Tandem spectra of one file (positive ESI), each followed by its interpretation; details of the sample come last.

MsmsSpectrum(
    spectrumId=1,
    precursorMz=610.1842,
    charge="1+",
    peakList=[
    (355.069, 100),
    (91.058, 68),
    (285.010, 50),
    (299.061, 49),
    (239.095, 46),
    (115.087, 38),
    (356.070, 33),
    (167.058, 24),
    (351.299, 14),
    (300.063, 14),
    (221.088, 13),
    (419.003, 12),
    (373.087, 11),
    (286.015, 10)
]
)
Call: Likely siloxane background ion. Retention time: 5.1 min.

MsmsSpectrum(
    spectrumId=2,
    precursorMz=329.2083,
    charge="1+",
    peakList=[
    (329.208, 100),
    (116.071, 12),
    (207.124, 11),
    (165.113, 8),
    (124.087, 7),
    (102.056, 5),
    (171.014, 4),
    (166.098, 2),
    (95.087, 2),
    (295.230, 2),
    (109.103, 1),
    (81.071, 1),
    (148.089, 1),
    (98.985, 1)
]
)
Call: By mass alone: 124.087 C6H10N3+, 116.071 C5H10NO2+. Retention time: 5.1 min.

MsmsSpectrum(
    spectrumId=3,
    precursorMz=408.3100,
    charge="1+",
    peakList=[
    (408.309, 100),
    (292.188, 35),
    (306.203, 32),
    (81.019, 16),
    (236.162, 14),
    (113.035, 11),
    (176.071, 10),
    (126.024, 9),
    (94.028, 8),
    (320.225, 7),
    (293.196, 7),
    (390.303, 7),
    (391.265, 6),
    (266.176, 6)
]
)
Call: By mass alone: 113.035 C4H5N2O2+. Retention time: 5.1 min.

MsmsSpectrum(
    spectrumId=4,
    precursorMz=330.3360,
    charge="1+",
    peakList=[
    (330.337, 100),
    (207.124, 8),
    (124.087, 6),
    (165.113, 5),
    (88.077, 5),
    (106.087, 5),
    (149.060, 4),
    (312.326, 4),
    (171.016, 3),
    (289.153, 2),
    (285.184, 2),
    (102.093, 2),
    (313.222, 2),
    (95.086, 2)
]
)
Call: Tentative composition C20H44NO2+. The call may need more than this one scan. Retention time: 5.2 min.

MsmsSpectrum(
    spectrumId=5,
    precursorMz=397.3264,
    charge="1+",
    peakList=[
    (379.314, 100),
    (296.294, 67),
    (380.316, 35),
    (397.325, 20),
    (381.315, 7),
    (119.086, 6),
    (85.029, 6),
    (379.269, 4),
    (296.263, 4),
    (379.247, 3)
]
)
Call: By mass alone: 119.086 C9H11+, 85.029 C4H5O2+. Retention time: 5.1 min.

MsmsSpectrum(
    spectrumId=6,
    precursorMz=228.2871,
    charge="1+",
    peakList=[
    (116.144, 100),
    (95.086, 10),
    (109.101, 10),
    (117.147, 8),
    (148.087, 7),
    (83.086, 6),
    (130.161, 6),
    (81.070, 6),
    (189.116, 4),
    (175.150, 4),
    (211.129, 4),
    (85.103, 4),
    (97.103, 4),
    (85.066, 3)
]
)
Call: No confident match or formula. Retention time: 5.0 min.

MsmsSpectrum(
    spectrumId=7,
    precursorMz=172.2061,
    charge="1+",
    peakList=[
    (172.206, 100, "precursor"),
    (128.143, 33, "C8H18N+ (C3H8 lost)"),
    (130.061, 13),
    (83.086, 7, "C6H11+ (C5H15N lost)"),
    (148.977, 7),
    (150.014, 5),
    (88.113, 5, "C5H14N+ (C6H12 lost)"),
    (116.144, 4, "C7H18N+ (C4H8 lost)"),
    (89.071, 4),
    (122.020, 3),
    (130.159, 3, "C8H20N+ (C3H6 lost)"),
    (109.101, 2),
    (149.940, 2),
    (130.968, 2)
]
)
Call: Tentative composition C11H26N+. The call may need more than this one scan. Retention time: 5.1 min.

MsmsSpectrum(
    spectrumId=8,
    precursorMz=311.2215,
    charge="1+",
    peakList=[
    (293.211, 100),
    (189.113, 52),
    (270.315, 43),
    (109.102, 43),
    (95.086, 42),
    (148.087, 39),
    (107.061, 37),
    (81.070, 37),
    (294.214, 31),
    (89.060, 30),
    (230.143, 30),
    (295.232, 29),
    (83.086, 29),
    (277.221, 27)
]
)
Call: Ion C18H31O4+, likely [M+H]+ of C18H30O4; structure open. Retention time: 5.0 min.

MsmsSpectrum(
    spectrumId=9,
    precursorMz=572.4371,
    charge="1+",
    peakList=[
    (89.060, 100, "C4H9O2+"),
    (133.086, 60, "C6H13O3+"),
    (85.102, 23, "C6H13+"),
    (177.112, 19, "C8H17O4+"),
    (555.411, 11, "C28H59O10+ (NH3 lost)"),
    (229.216, 8, "C14H29O2+"),
    (117.091, 8, "C6H13O2+"),
    (273.242, 7, "C16H33O3+"),
    (87.045, 5, "C4H7O2+"),
    (90.065, 5),
    (185.190, 5, "C12H25O+"),
    (415.262, 4),
    (141.166, 4),
    (221.141, 4)
]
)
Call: [M+NH4]+ of C28H58O10; a weak lead is CCCCCCCCCCOCCOCCOCCOCCOCCOCCOCCOCCOCCO or something close to it. Likely class: Organooxygen compounds. Retention time: 5.2 min.
Chance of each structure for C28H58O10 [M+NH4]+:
- 52% CCCCCCCCCCOCCOCCOCCOCCOCCOCCOCCOCCOCCO
- 4% CC(C)CCCCCCCOCCOCCOCCOCCOCCOCCOCCOCCOCCO
- 44% none of these

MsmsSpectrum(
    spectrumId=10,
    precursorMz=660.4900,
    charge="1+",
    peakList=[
    (89.060, 100, "C4H9O2+"),
    (133.086, 56, "C6H13O3+"),
    (85.102, 20, "C6H13+"),
    (177.115, 17, "C11H15NO+•"),
    (521.468, 9),
    (87.045, 9),
    (117.092, 7),
    (229.219, 6),
    (83.086, 4, "C6H11+"),
    (95.087, 3),
    (273.246, 3),
    (97.102, 3)
]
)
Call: [M+NH4]+ of C32H66O12; a weak lead is CCCCCCCCCCOCCOCCOCCOCCOCCOCCOCCOCCOCCOCCOCCO or something close to it. Likely class: Organooxygen compounds. Retention time: 5.2 min.
Chance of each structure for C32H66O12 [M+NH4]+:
- 58% CCCCCCCCCCOCCOCCOCCOCCOCCOCCOCCOCCOCCOCCOCCO
- 42% none of these

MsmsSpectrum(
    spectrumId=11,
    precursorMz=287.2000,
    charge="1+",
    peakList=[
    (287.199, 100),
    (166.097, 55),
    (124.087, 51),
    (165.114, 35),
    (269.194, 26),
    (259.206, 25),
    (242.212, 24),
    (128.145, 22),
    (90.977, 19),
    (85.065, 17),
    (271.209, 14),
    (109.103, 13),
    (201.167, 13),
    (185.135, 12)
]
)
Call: Tentative composition C19H27O2+. This ion alone may not settle the call. Retention time: 5.1 min.

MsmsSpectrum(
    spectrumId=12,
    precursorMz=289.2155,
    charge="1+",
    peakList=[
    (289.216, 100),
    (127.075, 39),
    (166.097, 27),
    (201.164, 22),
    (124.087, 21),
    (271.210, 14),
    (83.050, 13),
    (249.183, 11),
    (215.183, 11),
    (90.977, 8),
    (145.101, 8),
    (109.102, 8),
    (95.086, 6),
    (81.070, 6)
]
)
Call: Ion formula C19H29O2+; adduct and structure open. Retention time: 5.1 min.

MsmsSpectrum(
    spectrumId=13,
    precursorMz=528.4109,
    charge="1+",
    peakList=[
    (89.060, 100, "C4H9O2+"),
    (133.086, 54, "C6H13O3+"),
    (85.102, 23, "C6H13+"),
    (177.112, 21, "C8H17O4+"),
    (511.384, 13, "C26H55O9+ (NH3 lost)"),
    (229.216, 9, "C14H29O2+"),
    (273.242, 7, "C16H33O3+"),
    (117.091, 6, "C6H13O2+"),
    (371.228, 6, "C16H35O9+"),
    (512.388, 6),
    (87.045, 5),
    (90.064, 5),
    (134.089, 4),
    (221.138, 3)
]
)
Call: [M+NH4]+ of C26H54O9; a weak lead is CCCCCCCCCCOCCOCCOCCOCCOCCOCCOCCOCCO or something close to it. Likely class: Organooxygen compounds. Retention time: 5.2 min.
Chance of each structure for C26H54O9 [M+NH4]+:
- 69% CCCCCCCCCCOCCOCCOCCOCCOCCOCCOCCOCCO
- 31% none of these

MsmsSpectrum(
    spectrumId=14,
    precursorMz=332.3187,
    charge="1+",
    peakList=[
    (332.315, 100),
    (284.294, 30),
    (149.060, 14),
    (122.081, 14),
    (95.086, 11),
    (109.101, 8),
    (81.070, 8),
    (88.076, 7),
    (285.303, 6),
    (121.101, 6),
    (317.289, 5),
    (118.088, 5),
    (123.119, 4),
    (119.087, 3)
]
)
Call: By mass alone: 122.081 C4H12NO3+, 121.101 C9H13+, 119.087 C9H11+, 109.101 C8H13+, 95.086 C7H11+, 88.076 C4H10NO+, 81.070 C6H9+. Retention time: 5.1 min.

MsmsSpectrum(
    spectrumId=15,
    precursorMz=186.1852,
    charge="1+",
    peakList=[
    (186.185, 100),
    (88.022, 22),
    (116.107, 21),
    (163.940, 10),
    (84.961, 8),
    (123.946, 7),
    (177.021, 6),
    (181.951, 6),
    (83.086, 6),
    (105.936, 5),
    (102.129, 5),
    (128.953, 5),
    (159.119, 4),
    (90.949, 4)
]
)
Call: Tentative composition C11H24NO+. Retention time: 4.9 min.

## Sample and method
MS platform: Q Exactive
Run type: blank
Data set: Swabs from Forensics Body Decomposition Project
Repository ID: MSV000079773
